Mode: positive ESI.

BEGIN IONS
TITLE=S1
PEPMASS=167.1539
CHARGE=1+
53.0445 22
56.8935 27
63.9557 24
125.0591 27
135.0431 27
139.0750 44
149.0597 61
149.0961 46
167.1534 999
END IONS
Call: Best ion formula, uncertain: C10H19N2+. tR 0.6 min.

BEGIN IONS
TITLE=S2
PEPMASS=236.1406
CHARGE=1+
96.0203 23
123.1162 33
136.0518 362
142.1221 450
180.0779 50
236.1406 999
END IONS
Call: Neutral losses: C4H8 to 180.0779. Small ions: 142.1221 C8H16NO+, 123.1162 C9H15+. Ranked ion formulas (unconfirmed): C10H23NO3P+, score 0.09. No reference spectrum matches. tR 6.0 min.

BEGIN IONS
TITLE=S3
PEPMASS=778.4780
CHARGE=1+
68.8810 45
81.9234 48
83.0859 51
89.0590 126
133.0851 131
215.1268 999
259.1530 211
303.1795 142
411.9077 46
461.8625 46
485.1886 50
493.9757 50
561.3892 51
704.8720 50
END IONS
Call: Small ions: 133.0851 C6H13O3+, 89.0590 C4H9O2+. No formula scored well. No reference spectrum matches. tR 6.2 min.

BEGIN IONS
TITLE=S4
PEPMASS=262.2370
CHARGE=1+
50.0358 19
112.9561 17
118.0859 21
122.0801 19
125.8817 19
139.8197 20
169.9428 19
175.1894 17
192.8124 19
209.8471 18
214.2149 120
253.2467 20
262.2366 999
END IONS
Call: Best ion formula, uncertain: C14H32NO3+. tR 6.4 min.

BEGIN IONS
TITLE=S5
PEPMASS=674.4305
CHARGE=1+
60.9305 50
89.0591 110 C4H9O2+
120.1248 51
133.0851 120 C6H13O3+
133.9375 49
165.2113 52
199.0607 54
199.1322 999 C11H19O3+
324.2703 47
452.3443 47
507.2532 52
519.2177 49
548.3530 49
611.8010 50
END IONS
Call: C31H64NO14+; most likely C31H60O14 as [M+NH4]+. No structure assigned. A better scan would help confirm this. tR 6.6 min.

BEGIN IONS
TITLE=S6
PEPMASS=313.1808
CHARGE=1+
57.8907 42
67.8839 38
133.9797 40
158.0454 74
159.0795 158 C11H11O+
185.0957 270 C13H13O+
197.8407 45
263.1003 42
267.1733 100 C19H23O+ (loss of CH2O2)
313.1790 999 C20H25O3+ precursor
END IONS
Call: Best ion formula, uncertain: C20H25O3+. A better scan would help confirm this. tR 7.1 min.
Possible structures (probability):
- C=C(C)c1ccc2c(c1)C(=O)CC1C(C)(C(=O)O)CCCC21C as [M+H]+ (in silico), p=5%
- 15-Hydroxy-7-oxodehydroabietic acid, CC(C)(O)c1ccc2c(c1)C(=O)CC1C(C)(C(=O)O)CCCC21C as [M+H-H2O]+, p=5%
- other, p=90%

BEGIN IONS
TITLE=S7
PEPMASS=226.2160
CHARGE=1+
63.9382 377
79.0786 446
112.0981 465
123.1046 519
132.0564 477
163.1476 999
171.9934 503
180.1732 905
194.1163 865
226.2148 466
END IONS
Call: Composition C14H28NO+; not identified further. tR 7.8 min.

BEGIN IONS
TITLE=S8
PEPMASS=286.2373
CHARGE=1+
65.9345 76
68.9216 65
79.0488 70
86.8704 71
168.1702 70
191.1781 114 C14H23+ (loss of C2H9NO3)
208.8305 82
209.1888 119 C14H25O+ (loss of C2H7NO2)
252.9400 76
254.2107 999 C15H28NO2+ (loss of CH4O)
END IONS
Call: Best ion formula, uncertain: C16H32NO3+. A better scan would help confirm this. tR 9.0 min.

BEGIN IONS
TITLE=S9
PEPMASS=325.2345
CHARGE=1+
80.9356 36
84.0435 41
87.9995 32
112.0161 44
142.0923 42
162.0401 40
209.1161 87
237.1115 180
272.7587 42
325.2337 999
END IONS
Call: Small ions: 84.0435 C4H6NO+. No formula scored well. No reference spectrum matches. tR 9.1 min.

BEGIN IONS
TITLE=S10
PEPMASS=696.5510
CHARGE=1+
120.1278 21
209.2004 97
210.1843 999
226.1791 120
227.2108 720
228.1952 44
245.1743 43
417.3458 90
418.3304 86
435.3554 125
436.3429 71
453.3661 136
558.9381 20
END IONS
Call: Ranked ion formulas (unconfirmed): C39H74N3O7+, score 0.11. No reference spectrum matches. tR 9.2 min.

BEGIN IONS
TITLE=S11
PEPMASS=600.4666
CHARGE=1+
51.9430 46
78.9088 41
89.0591 777 C4H9O2+
92.0958 45
96.8722 40
102.0235 47
103.0764 50
107.0697 89 C4H11O3+
130.0856 93
133.0851 999 C6H13O3+
177.1115 293 C8H17O4+
194.0807 47 C10H12NO3+
252.0557 46
END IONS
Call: [M+NH4]+ of C30H62O10; a weak lead is Polidocanol, CCCCCCCCCCCCOCCOCCOCCOCCOCCOCCOCCOCCOCCO or something close to it. Class: Organooxygen compounds. tR 10.1 min.
Possible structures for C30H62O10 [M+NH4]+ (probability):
- Polidocanol, CCCCCCCCCCCCOCCOCCOCCOCCOCCOCCOCCOCCOCCO, p=67%
- other, p=33%

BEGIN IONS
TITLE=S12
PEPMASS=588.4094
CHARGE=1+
71.0851 42 C5H11+
85.1006 40 C6H13+
87.0435 999 C4H7O2+
89.0596 23
121.0645 42 C8H9O+
131.0695 40 C6H11O3+
133.0854 26
147.0797 20
165.0903 50 C10H13O2+
247.2042 136 C17H27O+
291.2308 163 C19H31O2+
END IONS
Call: [M+NH4]+ of C31H54O9; best candidate, uncertain: CCCCCCCCCc1ccc(OCCOCCOCCOCCOCCOCCOCCOC(C)=O)cc1. tR 10.4 min.
Possible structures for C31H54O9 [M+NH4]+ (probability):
- CCCCCCCCCc1ccc(OCCOCCOCCOCCOCCOCCOCCOC(C)=O)cc1, p=63%
- CCCCCCCCCc1ccc(OCCOCCOCCOCCOCCOCCOCCOCC=O)cc1, p=4%
- CCCCCCCCCc1ccc(OCCOCCOCCOCCOCCOCCOCCCC(=O)O)cc1, p=4%
- other, p=29%

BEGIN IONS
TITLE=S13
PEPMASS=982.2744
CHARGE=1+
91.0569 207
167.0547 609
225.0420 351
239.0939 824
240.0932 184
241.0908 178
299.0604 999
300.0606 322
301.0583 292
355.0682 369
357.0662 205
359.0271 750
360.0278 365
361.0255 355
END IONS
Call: Likely siloxane background ion. tR 11.2 min.

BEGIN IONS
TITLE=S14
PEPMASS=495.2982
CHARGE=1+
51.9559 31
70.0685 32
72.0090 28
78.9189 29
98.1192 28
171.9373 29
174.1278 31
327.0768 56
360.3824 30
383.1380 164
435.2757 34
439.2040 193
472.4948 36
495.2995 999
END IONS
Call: Best ion formula, uncertain: C29H45NaO3P+. Another ion of the same compound would help confirm this. tR 11.4 min.

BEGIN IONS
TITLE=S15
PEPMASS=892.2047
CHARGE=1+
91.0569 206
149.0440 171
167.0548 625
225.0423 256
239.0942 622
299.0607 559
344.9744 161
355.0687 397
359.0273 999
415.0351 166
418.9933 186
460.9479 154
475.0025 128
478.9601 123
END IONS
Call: Likely siloxane background ion. tR 12.4 min.

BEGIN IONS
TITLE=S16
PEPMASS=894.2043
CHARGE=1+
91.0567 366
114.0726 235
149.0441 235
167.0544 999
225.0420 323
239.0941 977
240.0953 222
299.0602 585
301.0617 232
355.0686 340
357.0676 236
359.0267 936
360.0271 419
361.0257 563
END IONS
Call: Likely siloxane background ion. tR 12.4 min.

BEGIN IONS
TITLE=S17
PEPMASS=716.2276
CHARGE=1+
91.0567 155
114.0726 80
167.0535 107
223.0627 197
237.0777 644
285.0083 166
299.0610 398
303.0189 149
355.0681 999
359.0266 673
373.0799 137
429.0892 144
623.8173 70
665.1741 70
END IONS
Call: Likely siloxane background ion. tR 12.7 min.

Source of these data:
Source given for the study: environmental samples
Acquired on: Q Exactive
Material: deep seawater dissolved organic matter
Setting: GOSHIP cruise, Pacific, deep water (>500 m)
Data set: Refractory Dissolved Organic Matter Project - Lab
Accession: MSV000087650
